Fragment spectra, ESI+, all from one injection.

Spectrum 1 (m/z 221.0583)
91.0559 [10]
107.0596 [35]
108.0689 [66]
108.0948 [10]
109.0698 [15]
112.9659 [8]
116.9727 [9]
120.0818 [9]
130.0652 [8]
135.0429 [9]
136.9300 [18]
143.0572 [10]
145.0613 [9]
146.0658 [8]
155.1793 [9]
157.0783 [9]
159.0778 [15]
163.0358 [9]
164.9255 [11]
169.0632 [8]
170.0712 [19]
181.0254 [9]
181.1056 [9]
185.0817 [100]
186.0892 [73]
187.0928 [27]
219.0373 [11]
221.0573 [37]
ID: Mass differences fit HCl to 185.0817. Ion formula probably C10H10ClN4+. It comes off at 0.6 min.
Structure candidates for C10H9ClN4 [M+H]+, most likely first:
Cc1cc2cc3n(c2nn1)N=C(Cl)CC3 (23%)
none of these (77%)

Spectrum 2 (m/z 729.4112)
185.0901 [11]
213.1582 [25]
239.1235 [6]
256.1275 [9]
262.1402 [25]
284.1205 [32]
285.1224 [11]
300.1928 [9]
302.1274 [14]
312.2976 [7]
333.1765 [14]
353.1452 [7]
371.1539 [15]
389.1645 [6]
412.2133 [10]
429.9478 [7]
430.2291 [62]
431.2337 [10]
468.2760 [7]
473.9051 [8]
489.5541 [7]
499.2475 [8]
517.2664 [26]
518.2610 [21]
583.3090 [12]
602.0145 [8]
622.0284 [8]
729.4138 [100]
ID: Likely formula C32H56N8O11 ([M+H]+, ion C32H57N8O11+). It comes off at 0.9 min.
Structure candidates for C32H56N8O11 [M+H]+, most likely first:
CC(C)CC(NC(=O)C(N)C(C)C)C(=O)NC(CO)C(=O)N1CCCC1C(=O)NC(C)C(=O)NC(CC(=O)O)C(=O)NC(CCCCN)C(=O)O (30%)
CCC(C)C(NC(=O)C(N)C(C)C)C(=O)NC(CO)C(=O)N1CCCC1C(=O)NC(C)C(=O)NC(CC(=O)O)C(=O)NC(CCCCN)C(=O)O (in silico) (3%)
none of these (67%)

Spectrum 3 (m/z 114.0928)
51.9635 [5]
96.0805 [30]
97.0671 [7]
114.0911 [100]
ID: Mass differences fit NH3 to 97.0671. Likely formula C6H11NO ([M+H]+, ion C6H12NO+). It comes off at 0.9 min.

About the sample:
Species: Homo sapiens
MS platform: maXis
Method: organic extract, maXis
Material: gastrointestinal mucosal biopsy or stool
Title: Human dataset
Keywords: Human, Gastrointestinal tract
MassIVE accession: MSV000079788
